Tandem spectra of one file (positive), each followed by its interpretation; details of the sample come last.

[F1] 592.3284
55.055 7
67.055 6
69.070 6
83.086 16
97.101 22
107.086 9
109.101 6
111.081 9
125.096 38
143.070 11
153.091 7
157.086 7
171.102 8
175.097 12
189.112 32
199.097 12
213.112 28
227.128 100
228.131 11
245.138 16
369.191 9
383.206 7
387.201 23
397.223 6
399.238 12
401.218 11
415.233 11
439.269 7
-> Ion formula probably C28H50NO12+. It comes off at 3.4 min.
Peak formulas, by exact mass: m/z 55.055 C4H7+; m/z 67.055 C5H7+; m/z 69.070 C5H9+; m/z 83.086 C6H11+; m/z 97.101 C7H13+; m/z 107.086 C8H11+; m/z 109.101 C8H13+; m/z 111.081 C7H11O+; m/z 125.096 C8H13O+; m/z 143.070 C7H11O3+; m/z 153.091 C9H13O2+; m/z 157.086 C8H13O3+; m/z 171.102 C9H15O3+; m/z 175.097 C8H15O4+; m/z 189.112 C9H17O4+; m/z 199.097 C10H15O4+; m/z 213.112 C11H17O4+; m/z 227.128 C12H19O4+; m/z 245.138 C12H21O5+; m/z 369.191 C19H29O7+; m/z 383.206 C20H31O7+; m/z 387.201 C19H31O8+; m/z 397.223 C21H33O7+ (loss of C7H17NO5); m/z 399.238 C21H35O7+ (loss of C7H15NO5); m/z 401.218 C20H33O8+ (loss of C8H17NO4); m/z 415.233 C21H35O8+ (loss of C7H15NO4); m/z 439.269 C24H39O7+ (loss of C4H11NO5)

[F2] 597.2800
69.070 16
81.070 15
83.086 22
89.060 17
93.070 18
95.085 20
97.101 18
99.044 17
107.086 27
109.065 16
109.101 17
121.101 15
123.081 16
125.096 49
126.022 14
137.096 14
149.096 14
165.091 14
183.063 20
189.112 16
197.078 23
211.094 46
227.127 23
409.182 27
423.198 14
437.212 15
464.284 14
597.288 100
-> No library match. No confident formula. By mass alone: 149.096 C10H13O+, 137.096 C9H13O+, 121.101 C9H13+, 109.101 C8H13+, 109.065 C7H9O+, 107.086 C8H11+, 97.101 C7H13+, 95.085 C7H11+, 93.070 C7H9+, 89.060 C4H9O2+, 83.086 C6H11+, 81.070 C6H9+, 69.070 C5H9+. Possible markers: 89.060 (polyethylene glycol unit). It comes off at 3.4 min.

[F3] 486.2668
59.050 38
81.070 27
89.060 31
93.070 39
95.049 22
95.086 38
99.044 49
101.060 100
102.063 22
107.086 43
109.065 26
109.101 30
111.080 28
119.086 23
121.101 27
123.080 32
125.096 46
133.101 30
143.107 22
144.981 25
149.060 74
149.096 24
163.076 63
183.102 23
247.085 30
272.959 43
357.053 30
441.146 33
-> Ion formula probably C22H41NNaO9+. Another ion of the same compound would help confirm this. Estimated probability 0.81. It comes off at 3.4 min.
Peak formulas, by exact mass: m/z 59.050 C3H7O+; m/z 81.070 C6H9+; m/z 89.060 C4H9O2+; m/z 93.070 C7H9+; m/z 95.049 C6H7O+; m/z 95.086 C7H11+; m/z 99.044 C5H7O2+; m/z 101.060 C5H9O2+; m/z 107.086 C8H11+; m/z 109.065 C7H9O+; m/z 109.101 C8H13+; m/z 111.080 C7H11O+; m/z 119.086 C9H11+; m/z 121.101 C9H13+; m/z 123.080 C8H11O+; m/z 125.096 C8H13O+; m/z 133.101 C10H13+; m/z 143.107 C8H15O2+; m/z 149.060 C9H9O2+; m/z 149.096 C10H13O+; m/z 163.076 C10H11O2+; m/z 183.102 C10H15O3+; m/z 247.085 C13H13NO4+•

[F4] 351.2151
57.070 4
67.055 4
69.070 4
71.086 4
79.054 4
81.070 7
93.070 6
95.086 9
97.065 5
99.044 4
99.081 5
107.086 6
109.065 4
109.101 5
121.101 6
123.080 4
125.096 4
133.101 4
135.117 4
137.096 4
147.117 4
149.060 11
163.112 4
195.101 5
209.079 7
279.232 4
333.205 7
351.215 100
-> The ion is C20H31O5+. This scan alone may not settle the call. Estimated probability 0.96. It comes off at 3.4 min.
Peak formulas, by exact mass: m/z 57.070 C4H9+; m/z 67.055 C5H7+; m/z 69.070 C5H9+; m/z 71.086 C5H11+; m/z 79.054 C6H7+; m/z 81.070 C6H9+; m/z 93.070 C7H9+; m/z 95.086 C7H11+; m/z 97.065 C6H9O+; m/z 99.044 C5H7O2+; m/z 99.081 C6H11O+; m/z 107.086 C8H11+; m/z 109.065 C7H9O+; m/z 109.101 C8H13+; m/z 121.101 C9H13+; m/z 123.080 C8H11O+; m/z 125.096 C8H13O+; m/z 133.101 C10H13+; m/z 135.117 C10H15+; m/z 137.096 C9H13O+; m/z 147.117 C11H15+; m/z 149.060 C9H9O2+; m/z 163.112 C11H15O+ (loss of C9H16O4); m/z 195.101 C11H15O3+ (loss of C9H16O2); m/z 279.232 C18H31O2+ (loss of C2O3); m/z 333.205 C20H29O4+ (loss of H2O); m/z 351.215 C20H31O5+ precursor

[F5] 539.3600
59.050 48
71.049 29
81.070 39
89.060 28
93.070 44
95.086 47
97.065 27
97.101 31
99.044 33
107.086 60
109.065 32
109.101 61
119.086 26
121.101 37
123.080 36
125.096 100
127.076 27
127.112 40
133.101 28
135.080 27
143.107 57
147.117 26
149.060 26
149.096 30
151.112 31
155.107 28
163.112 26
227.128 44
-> Ion formula probably C30H51O8+. Estimated probability 0.88. It comes off at 3.4 min.
Peak formulas, by exact mass: m/z 59.050 C3H7O+; m/z 71.049 C4H7O+; m/z 81.070 C6H9+; m/z 93.070 C7H9+; m/z 95.086 C7H11+; m/z 97.065 C6H9O+; m/z 97.101 C7H13+; m/z 99.044 C5H7O2+; m/z 107.086 C8H11+; m/z 109.065 C7H9O+; m/z 109.101 C8H13+; m/z 119.086 C9H11+; m/z 121.101 C9H13+; m/z 123.080 C8H11O+; m/z 125.096 C8H13O+; m/z 127.076 C7H11O2+; m/z 127.112 C8H15O+; m/z 133.101 C10H13+; m/z 135.080 C9H11O+; m/z 143.107 C8H15O2+; m/z 147.117 C11H15+; m/z 149.060 C9H9O2+; m/z 149.096 C10H13O+; m/z 151.112 C10H15O+; m/z 155.107 C9H15O2+; m/z 163.112 C11H15O+; m/z 227.128 C12H19O4+

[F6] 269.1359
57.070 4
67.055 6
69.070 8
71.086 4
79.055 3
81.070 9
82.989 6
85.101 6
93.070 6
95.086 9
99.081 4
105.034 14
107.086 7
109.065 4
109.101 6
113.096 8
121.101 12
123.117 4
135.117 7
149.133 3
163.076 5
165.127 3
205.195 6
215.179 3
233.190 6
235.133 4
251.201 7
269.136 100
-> Ion formula probably C12H22NaO5+. This spectrum alone may not be enough to confirm it. Estimated probability 0.66. It comes off at 3.4 min.
Peak formulas, by exact mass: m/z 57.070 C4H9+; m/z 67.055 C5H7+; m/z 69.070 C5H9+; m/z 71.086 C5H11+ (loss of C7H11NaO5); m/z 79.055 C6H7+ (loss of C6H15NaO5); m/z 81.070 C6H9+ (loss of C6H13NaO5); m/z 85.101 C6H13+ (loss of C6H9NaO5); m/z 93.070 C7H9+ (loss of C5H13NaO5); m/z 95.086 C7H11+ (loss of C5H11NaO5); m/z 99.081 C6H11O+ (loss of C6H11NaO4); m/z 105.034 C7H5O+ (loss of C5H17NaO4); m/z 107.086 C8H11+ (loss of C4H11NaO5); m/z 109.065 C7H9O+ (loss of C5H13NaO4); m/z 109.101 C8H13+ (loss of C4H9NaO5); m/z 113.096 C7H13O+ (loss of C5H9NaO4); m/z 121.101 C9H13+ (loss of C3H9NaO5); m/z 123.117 C9H15+ (loss of C3H7NaO5); m/z 135.117 C10H15+ (loss of C2H7NaO5); m/z 149.133 C11H17+ (loss of CH5NaO5); m/z 163.076 C10H11O2+ (loss of C2H11NaO3); m/z 165.127 C11H17O+ (loss of CH5NaO4); m/z 269.136 C12H22NaO5+ precursor

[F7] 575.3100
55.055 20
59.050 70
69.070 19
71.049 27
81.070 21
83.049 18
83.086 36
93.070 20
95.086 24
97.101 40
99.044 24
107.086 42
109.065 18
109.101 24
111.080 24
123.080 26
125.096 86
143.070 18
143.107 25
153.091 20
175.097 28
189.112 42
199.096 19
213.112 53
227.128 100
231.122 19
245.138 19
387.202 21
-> Ion formula probably C28H47O12+. It comes off at 3.4 min.
Peak formulas, by exact mass: m/z 55.055 C4H7+; m/z 59.050 C3H7O+; m/z 69.070 C5H9+; m/z 71.049 C4H7O+; m/z 81.070 C6H9+; m/z 83.049 C5H7O+; m/z 83.086 C6H11+; m/z 93.070 C7H9+; m/z 95.086 C7H11+; m/z 97.101 C7H13+; m/z 99.044 C5H7O2+; m/z 107.086 C8H11+; m/z 109.065 C7H9O+; m/z 109.101 C8H13+; m/z 111.080 C7H11O+; m/z 123.080 C8H11O+; m/z 125.096 C8H13O+; m/z 143.070 C7H11O3+; m/z 143.107 C8H15O2+; m/z 153.091 C9H13O2+; m/z 175.097 C8H15O4+; m/z 189.112 C9H17O4+; m/z 199.096 C10H15O4+; m/z 213.112 C11H17O4+; m/z 227.128 C12H19O4+; m/z 231.122 C11H19O5+; m/z 245.138 C12H21O5+; m/z 387.202 C19H31O8+ (loss of C9H16O4)

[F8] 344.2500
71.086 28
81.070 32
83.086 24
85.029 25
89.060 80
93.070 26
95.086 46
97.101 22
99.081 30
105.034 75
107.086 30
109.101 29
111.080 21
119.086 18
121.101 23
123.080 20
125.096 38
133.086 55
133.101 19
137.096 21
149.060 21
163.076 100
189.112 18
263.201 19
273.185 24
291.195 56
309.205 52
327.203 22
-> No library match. No confident formula. By mass alone: 133.101 C10H13+, 121.101 C9H13+, 119.086 C9H11+, 109.101 C8H13+, 107.086 C8H11+, 97.101 C7H13+, 95.086 C7H11+, 93.070 C7H9+, 89.060 C4H9O2+, 85.029 C4H5O2+, 83.086 C6H11+, 81.070 C6H9+, 71.086 C5H11+. Possible markers: 89.060 (polyethylene glycol unit). It comes off at 3.5 min.

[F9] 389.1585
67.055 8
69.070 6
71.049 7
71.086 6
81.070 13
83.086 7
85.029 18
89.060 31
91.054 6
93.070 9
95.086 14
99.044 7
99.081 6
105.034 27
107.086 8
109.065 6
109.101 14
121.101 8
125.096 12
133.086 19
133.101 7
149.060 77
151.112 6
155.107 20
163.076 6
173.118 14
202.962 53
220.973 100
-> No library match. No confident formula. By mass alone: 173.118 C9H17O3+, 133.101 C10H13+, 121.101 C9H13+, 109.101 C8H13+, 107.086 C8H11+, 95.086 C7H11+, 93.070 C7H9+, 91.054 C7H7+, 89.060 C4H9O2+, 85.029 C4H5O2+, 83.086 C6H11+, 81.070 C6H9+, 71.086 C5H11+, 71.049 C4H7O+, 69.070 C5H9+, 67.055 C5H7+. Possible markers: 89.060 (polyethylene glycol unit). It comes off at 3.5 min.

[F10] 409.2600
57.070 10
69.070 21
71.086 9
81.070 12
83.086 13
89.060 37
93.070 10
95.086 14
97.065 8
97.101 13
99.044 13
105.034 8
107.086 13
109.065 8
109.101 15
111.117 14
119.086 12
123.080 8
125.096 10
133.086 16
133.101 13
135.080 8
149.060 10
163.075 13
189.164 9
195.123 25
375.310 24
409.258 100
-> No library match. No confident formula. By mass alone: 133.101 C10H13+, 125.096 C8H13O+, 119.086 C9H11+, 111.117 C8H15+, 109.101 C8H13+, 109.065 C7H9O+, 107.086 C8H11+, 97.101 C7H13+, 95.086 C7H11+, 93.070 C7H9+, 89.060 C4H9O2+, 83.086 C6H11+, 81.070 C6H9+, 71.086 C5H11+, 69.070 C5H9+, 57.070 C4H9+. Possible markers: 89.060 (polyethylene glycol unit). It comes off at 3.5 min.

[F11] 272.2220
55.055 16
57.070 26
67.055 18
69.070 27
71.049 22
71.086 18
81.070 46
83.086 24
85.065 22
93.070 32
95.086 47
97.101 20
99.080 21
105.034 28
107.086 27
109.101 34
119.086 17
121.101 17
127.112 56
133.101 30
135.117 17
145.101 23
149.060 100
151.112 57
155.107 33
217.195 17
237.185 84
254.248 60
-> Likely formula C15H26O3 ([M+NH4]+, ion C15H30NO3+). Estimated probability 0.97. It comes off at 3.5 min.
Peak formulas, by exact mass: m/z 55.055 C4H7+; m/z 57.070 C4H9+; m/z 67.055 C5H7+; m/z 69.070 C5H9+; m/z 71.049 C4H7O+; m/z 71.086 C5H11+; m/z 81.070 C6H9+ (loss of C9H21NO3); m/z 83.086 C6H11+ (loss of C9H19NO3); m/z 85.065 C5H9O+ (loss of C10H21NO2); m/z 93.070 C7H9+ (loss of C8H21NO3); m/z 95.086 C7H11+ (loss of C8H19NO3); m/z 97.101 C7H13+ (loss of C8H17NO3); m/z 99.080 C6H11O+ (loss of C9H19NO2); m/z 105.034 C7H5O+ (loss of C8H25NO2); m/z 107.086 C8H11+ (loss of C7H19NO3); m/z 109.101 C8H13+ (loss of C7H17NO3); m/z 119.086 C9H11+ (loss of C6H19NO3); m/z 121.101 C9H13+ (loss of C6H17NO3); m/z 127.112 C8H15O+ (loss of C7H15NO2); m/z 133.101 C10H13+ (loss of C5H17NO3); m/z 135.117 C10H15+ (loss of C5H15NO3); m/z 145.101 C11H13+ (loss of C4H17NO3); m/z 155.107 C9H15O2+ (loss of C6H15NO); m/z 237.185 C15H25O2+ (loss of H2O + NH3)

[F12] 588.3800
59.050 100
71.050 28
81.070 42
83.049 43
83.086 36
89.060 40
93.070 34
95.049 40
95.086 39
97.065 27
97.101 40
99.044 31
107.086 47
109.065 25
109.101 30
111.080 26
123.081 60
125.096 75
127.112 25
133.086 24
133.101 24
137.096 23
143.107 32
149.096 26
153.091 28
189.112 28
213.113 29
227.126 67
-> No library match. No confident formula. By mass alone: 149.096 C10H13O+, 143.107 C8H15O2+, 137.096 C9H13O+, 133.101 C10H13+, 109.101 C8H13+, 109.065 C7H9O+, 107.086 C8H11+, 97.101 C7H13+, 95.086 C7H11+, 93.070 C7H9+, 89.060 C4H9O2+, 83.086 C6H11+, 83.049 C5H7O+, 81.070 C6H9+, 71.050 C4H7O+, 59.050 C3H7O+. Possible markers: 89.060 (polyethylene glycol unit). It comes off at 3.5 min.

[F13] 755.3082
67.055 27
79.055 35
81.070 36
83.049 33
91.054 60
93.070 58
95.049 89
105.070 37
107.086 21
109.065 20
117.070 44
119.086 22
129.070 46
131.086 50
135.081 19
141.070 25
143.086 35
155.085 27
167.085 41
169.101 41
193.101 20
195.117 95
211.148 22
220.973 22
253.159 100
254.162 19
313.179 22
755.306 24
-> Ion formula probably C34H52NaO17+. Another ion of the same compound would help confirm this. Estimated probability 0.73. It comes off at 3.5 min.
Peak formulas, by exact mass: m/z 67.055 C5H7+; m/z 79.055 C6H7+; m/z 81.070 C6H9+; m/z 83.049 C5H7O+; m/z 91.054 C7H7+; m/z 93.070 C7H9+; m/z 95.049 C6H7O+; m/z 105.070 C8H9+; m/z 107.086 C8H11+; m/z 109.065 C7H9O+; m/z 117.070 C9H9+; m/z 119.086 C9H11+; m/z 129.070 C10H9+; m/z 131.086 C10H11+; m/z 135.081 C9H11O+; m/z 141.070 C11H9+; m/z 143.086 C11H11+; m/z 155.085 C12H11+; m/z 167.085 C13H11+; m/z 169.101 C13H13+; m/z 193.101 C15H13+; m/z 195.117 C15H15+; m/z 211.148 C16H19+; m/z 253.159 C18H21O+; m/z 755.306 C34H52NaO17+ precursor

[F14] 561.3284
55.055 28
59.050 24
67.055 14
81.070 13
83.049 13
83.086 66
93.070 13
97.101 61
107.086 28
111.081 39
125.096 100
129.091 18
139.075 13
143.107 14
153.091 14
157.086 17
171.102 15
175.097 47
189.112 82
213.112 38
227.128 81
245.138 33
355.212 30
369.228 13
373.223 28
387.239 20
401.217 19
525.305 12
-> Ion formula probably C28H49O11+. It comes off at 3.5 min.
Peak formulas, by exact mass: m/z 55.055 C4H7+; m/z 59.050 C3H7O+; m/z 67.055 C5H7+; m/z 81.070 C6H9+; m/z 83.049 C5H7O+; m/z 83.086 C6H11+; m/z 93.070 C7H9+; m/z 97.101 C7H13+; m/z 107.086 C8H11+; m/z 111.081 C7H11O+; m/z 125.096 C8H13O+; m/z 129.091 C7H13O2+; m/z 139.075 C8H11O2+; m/z 143.107 C8H15O2+; m/z 153.091 C9H13O2+; m/z 157.086 C8H13O3+; m/z 171.102 C9H15O3+; m/z 175.097 C8H15O4+; m/z 189.112 C9H17O4+; m/z 213.112 C11H17O4+; m/z 227.128 C12H19O4+; m/z 245.138 C12H21O5+; m/z 355.212 C19H31O6+; m/z 369.228 C20H33O6+ (loss of C8H16O5); m/z 373.223 C19H33O7+ (loss of C9H16O4); m/z 387.239 C20H35O7+ (loss of C8H14O4); m/z 401.217 C20H33O8+ (loss of C8H16O3); m/z 525.305 C28H45O9+ (loss of 2 H2O)

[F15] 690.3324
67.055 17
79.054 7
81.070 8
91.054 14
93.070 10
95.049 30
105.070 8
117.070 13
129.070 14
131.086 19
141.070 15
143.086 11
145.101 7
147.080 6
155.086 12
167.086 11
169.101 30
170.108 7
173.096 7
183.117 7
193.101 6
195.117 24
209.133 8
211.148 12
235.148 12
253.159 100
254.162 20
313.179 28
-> Likely formula C32H48O15 ([M+NH4]+, ion C32H52NO15+). Estimated probability 0.82. It comes off at 3.5 min.
Peak formulas, by exact mass: m/z 67.055 C5H7+; m/z 79.054 C6H7+; m/z 81.070 C6H9+; m/z 91.054 C7H7+; m/z 93.070 C7H9+; m/z 95.049 C6H7O+; m/z 105.070 C8H9+; m/z 117.070 C9H9+; m/z 129.070 C10H9+; m/z 131.086 C10H11+; m/z 141.070 C11H9+; m/z 143.086 C11H11+; m/z 145.101 C11H13+; m/z 147.080 C10H11O+; m/z 155.086 C12H11+; m/z 167.086 C13H11+; m/z 169.101 C13H13+; m/z 173.096 C12H13O+; m/z 183.117 C14H15+; m/z 193.101 C15H13+; m/z 195.117 C15H15+; m/z 209.133 C16H17+; m/z 211.148 C16H19+; m/z 235.148 C18H19+; m/z 253.159 C18H21O+; m/z 313.179 C20H25O3+

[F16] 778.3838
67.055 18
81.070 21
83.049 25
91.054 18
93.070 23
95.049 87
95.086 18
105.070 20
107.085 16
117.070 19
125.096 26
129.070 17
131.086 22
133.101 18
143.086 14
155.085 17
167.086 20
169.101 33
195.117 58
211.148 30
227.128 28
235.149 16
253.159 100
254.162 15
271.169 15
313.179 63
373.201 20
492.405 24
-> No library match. No confident formula. By mass alone: 169.101 C13H13+, 155.085 C12H11+, 143.086 C11H11+, 133.101 C10H13+, 131.086 C10H11+, 129.070 C10H9+, 125.096 C8H13O+, 117.070 C9H9+, 107.085 C8H11+, 105.070 C8H9+, 95.086 C7H11+, 93.070 C7H9+, 91.054 C7H7+, 83.049 C5H7O+, 81.070 C6H9+, 67.055 C5H7+. Possible markers: 91.054 (benzyl or tropylium). It comes off at 3.5 min.

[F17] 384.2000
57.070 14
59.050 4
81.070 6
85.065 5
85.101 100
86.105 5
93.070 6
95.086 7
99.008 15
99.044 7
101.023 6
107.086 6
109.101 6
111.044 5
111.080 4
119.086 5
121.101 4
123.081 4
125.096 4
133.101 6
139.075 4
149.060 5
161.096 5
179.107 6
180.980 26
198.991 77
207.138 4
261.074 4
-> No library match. No confident formula. By mass alone: 133.101 C10H13+, 109.101 C8H13+, 107.086 C8H11+, 101.023 C4H5O3+, 99.008 C4H3O3+, 95.086 C7H11+, 93.070 C7H9+, 85.101 C6H13+, 85.065 C5H9O+, 81.070 C6H9+, 57.070 C4H9+. It comes off at 3.5 min.

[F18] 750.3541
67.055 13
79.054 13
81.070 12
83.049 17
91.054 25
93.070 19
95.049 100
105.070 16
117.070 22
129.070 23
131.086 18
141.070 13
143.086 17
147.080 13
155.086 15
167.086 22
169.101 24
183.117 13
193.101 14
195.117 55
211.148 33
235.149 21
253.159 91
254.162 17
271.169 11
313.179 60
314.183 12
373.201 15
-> Likely formula C34H52O17 ([M+NH4]+, ion C34H56NO17+). Estimated probability 0.75. It comes off at 3.5 min.
Peak formulas, by exact mass: m/z 67.055 C5H7+; m/z 79.054 C6H7+; m/z 81.070 C6H9+; m/z 83.049 C5H7O+; m/z 91.054 C7H7+; m/z 93.070 C7H9+; m/z 95.049 C6H7O+; m/z 105.070 C8H9+; m/z 117.070 C9H9+; m/z 129.070 C10H9+; m/z 131.086 C10H11+; m/z 141.070 C11H9+; m/z 143.086 C11H11+; m/z 147.080 C10H11O+; m/z 155.086 C12H11+; m/z 167.086 C13H11+; m/z 169.101 C13H13+; m/z 183.117 C14H15+; m/z 193.101 C15H13+; m/z 195.117 C15H15+; m/z 211.148 C16H19+; m/z 235.149 C18H19+; m/z 253.159 C18H21O+; m/z 271.169 C18H23O2+; m/z 313.179 C20H25O3+; m/z 373.201 C22H29O5+

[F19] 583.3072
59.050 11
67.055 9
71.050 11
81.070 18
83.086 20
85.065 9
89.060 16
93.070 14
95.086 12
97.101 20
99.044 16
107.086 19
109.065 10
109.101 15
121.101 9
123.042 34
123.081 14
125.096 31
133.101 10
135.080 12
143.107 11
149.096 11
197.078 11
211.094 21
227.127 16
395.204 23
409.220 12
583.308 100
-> Ion formula probably C28H48NaO11+. Estimated probability 0.57. It comes off at 3.5 min.
Peak formulas, by exact mass: m/z 59.050 C3H7O+; m/z 67.055 C5H7+; m/z 71.050 C4H7O+; m/z 81.070 C6H9+; m/z 83.086 C6H11+; m/z 85.065 C5H9O+; m/z 89.060 C4H9O2+; m/z 93.070 C7H9+; m/z 95.086 C7H11+; m/z 97.101 C7H13+; m/z 99.044 C5H7O2+; m/z 107.086 C8H11+; m/z 109.065 C7H9O+; m/z 109.101 C8H13+; m/z 121.101 C9H13+; m/z 123.042 C5H8NaO2+; m/z 123.081 C8H11O+; m/z 125.096 C8H13O+; m/z 133.101 C10H13+; m/z 135.080 C9H11O+; m/z 143.107 C8H15O2+; m/z 149.096 C10H13O+; m/z 197.078 C8H14NaO4+; m/z 211.094 C9H16NaO4+; m/z 227.127 C12H19O4+; m/z 395.204 C19H32NaO7+ (loss of C9H16O4); m/z 409.220 C20H34NaO7+ (loss of C8H14O4); m/z 583.308 C28H48NaO11+ precursor

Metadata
Sample origin: Homo sapiens
MS platform: Q Exactive
Method: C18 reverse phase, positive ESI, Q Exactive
Extract: ethanol-water (9:1)
Time: day 4
Material: feces
Repository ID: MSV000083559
